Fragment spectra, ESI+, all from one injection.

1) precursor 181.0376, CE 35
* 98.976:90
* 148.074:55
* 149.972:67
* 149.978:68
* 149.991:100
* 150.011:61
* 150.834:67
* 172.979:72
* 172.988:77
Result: Reads as inorganic or metal-containing ion. Confidence 0.65. It comes off at 175 s.

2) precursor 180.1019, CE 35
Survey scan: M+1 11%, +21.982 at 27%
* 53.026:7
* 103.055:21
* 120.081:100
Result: Ion C10H14NO2+, likely [M+H]+ of C10H13NO2; structure open. Confidence 0.83. It comes off at 76 s.
Fragment ions: 103.055: C8H7+ loss of C2H7NO2; 120.081: C8H10N+ loss of C2H4O2
Structure candidates for C10H13NO2 [M+H]+, most likely first: Methyl l-phenylalaninate, COC(=O)C(N)Cc1ccccc1, p=0.34; not listed, p=0.66

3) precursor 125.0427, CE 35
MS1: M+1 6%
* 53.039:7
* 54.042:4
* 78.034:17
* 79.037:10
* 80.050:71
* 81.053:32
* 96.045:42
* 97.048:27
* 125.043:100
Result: [M+H]+ of C6H5NO2, probably nicotinic acid, O=C(O)c1cccnc1. Likely class: Pyridines and derivatives. What was isolated is the M+1 isotope of that ion. Confidence 0.70. It comes off at 198 s.

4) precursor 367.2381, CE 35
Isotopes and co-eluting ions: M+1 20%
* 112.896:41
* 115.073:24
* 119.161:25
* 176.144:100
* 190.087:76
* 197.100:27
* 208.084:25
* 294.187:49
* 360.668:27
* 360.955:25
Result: [M+H]+ of C23H30N2O2; probably 2-Benzyl-2-dimethylamino-1-(4-morpholinophenyl)-1-butanone, CCC(Cc1ccccc1)(C(=O)c1ccc(N2CCOCC2)cc1)N(C)C or a near isomer. Likely class: Oxazinanes. Confidence 0.74. It comes off at 16 s.
Fragment ions: 176.144: C12H18N+; 190.087: C11H12NO2+; 294.187: C20H24NO+ loss of C3H7NO
Structure candidates for C23H30N2O2 [M+H]+, most likely first: 2-Benzyl-2-dimethylamino-1-(4-morpholinophenyl)-1-butanone, CCC(Cc1ccccc1)(C(=O)c1ccc(N2CCOCC2)cc1)N(C)C, p=0.49; not listed, p=0.51

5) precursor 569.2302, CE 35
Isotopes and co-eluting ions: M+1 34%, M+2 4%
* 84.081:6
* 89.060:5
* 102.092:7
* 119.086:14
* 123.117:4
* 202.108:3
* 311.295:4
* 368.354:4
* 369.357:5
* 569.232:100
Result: Formula: undetermined. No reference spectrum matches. It comes off at 64 s.

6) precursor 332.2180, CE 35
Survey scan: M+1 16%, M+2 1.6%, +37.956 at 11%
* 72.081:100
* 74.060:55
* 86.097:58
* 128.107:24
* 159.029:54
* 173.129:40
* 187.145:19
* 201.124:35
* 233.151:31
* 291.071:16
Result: Ion C15H30N3O5+, likely [M+H]+ of C15H29N3O5; structure open. Confidence 1.00. It comes off at 201 s.
Fragment ions: 72.081: C4H10N+; 74.060: C3H8NO+; 86.097: C5H12N+; 128.107: C7H14NO+; 159.029: C4H5N3O4+•; 173.129: C8H17N2O2+; 187.145: C9H19N2O2+; 201.124: C9H17N2O3+; 233.151: C10H21N2O4+ loss of C5H9NO
Structure candidates for C15H29N3O5 [M+H]+, most likely first: Val-Thr-Ile, CCC(C)C(NC(=O)C(NC(=O)C(N)C(C)C)C(C)O)C(=O)O, p=0.06; Val-Thr-Leu, CC(C)CC(NC(=O)C(NC(=O)C(N)C(C)C)C(C)O)C(=O)O, p=0.05; not listed, p=0.89

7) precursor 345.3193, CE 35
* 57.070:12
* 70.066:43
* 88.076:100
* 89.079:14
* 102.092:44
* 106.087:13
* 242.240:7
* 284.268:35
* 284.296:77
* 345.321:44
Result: Tentatively N,N-bis(2-hydroxyethyl)hexadecanamide, CCCCCCCCCCCCCCCC(=O)N(CCO)CCO or a related isomer (C20H41NO3, [M+H]+). Likely class: Fatty Acyls. What was isolated is the M+1 isotope of that ion. Confidence 0.60. It comes off at 82 s.

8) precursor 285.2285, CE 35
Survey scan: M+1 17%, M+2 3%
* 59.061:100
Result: Tentative formulas, best first: C14H29N4O2+ 0.62. The first would be C14H28N4O2 as [M+H]+. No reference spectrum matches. It comes off at 91 s.

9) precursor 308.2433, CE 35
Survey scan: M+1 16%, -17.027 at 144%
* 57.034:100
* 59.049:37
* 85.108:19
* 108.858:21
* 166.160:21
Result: Tentative composition C15H34NO5+. Confidence 0.84. It comes off at 54 s.
Fragment ions: 57.034: C3H5O+; 59.049: C3H7O+; 166.160: C11H20N+

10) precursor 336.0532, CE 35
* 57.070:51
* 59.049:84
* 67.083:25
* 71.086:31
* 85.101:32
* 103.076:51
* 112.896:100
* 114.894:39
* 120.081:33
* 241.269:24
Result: Formula: undetermined. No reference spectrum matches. It comes off at 198 s.

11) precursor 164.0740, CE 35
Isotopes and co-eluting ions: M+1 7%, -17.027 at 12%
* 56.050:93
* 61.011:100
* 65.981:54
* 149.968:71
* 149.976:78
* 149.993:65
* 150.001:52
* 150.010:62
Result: Tentative composition C6H14NO2S+. Much of the strong signal is not assigned to this ion. It comes off at 80 s.

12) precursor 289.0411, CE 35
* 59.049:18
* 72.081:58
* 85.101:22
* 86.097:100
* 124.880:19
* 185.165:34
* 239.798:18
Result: Formula: undetermined. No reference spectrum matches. It comes off at 197 s.

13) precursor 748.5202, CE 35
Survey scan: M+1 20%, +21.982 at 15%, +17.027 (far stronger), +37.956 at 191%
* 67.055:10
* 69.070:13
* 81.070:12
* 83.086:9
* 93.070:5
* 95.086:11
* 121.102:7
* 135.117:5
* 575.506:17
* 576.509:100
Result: Composition C40H76O10P+; not identified further. What was isolated is the M+1 isotope of that ion. It comes off at 60 s.

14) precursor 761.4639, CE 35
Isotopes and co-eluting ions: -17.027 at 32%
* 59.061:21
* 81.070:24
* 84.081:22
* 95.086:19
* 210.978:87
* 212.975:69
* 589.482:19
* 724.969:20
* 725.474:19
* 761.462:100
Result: Formula: undetermined. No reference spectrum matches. It comes off at 63 s.

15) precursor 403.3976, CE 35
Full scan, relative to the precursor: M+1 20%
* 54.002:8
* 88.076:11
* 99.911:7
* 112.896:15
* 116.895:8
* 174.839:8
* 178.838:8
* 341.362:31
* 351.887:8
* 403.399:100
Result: Tentative composition C24H52NO3+. What was isolated is the M+1 isotope of that ion. It comes off at 87 s.

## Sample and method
Source: Vibrio cholerae
Instrument: Thermo Fusion Orbitrap
Study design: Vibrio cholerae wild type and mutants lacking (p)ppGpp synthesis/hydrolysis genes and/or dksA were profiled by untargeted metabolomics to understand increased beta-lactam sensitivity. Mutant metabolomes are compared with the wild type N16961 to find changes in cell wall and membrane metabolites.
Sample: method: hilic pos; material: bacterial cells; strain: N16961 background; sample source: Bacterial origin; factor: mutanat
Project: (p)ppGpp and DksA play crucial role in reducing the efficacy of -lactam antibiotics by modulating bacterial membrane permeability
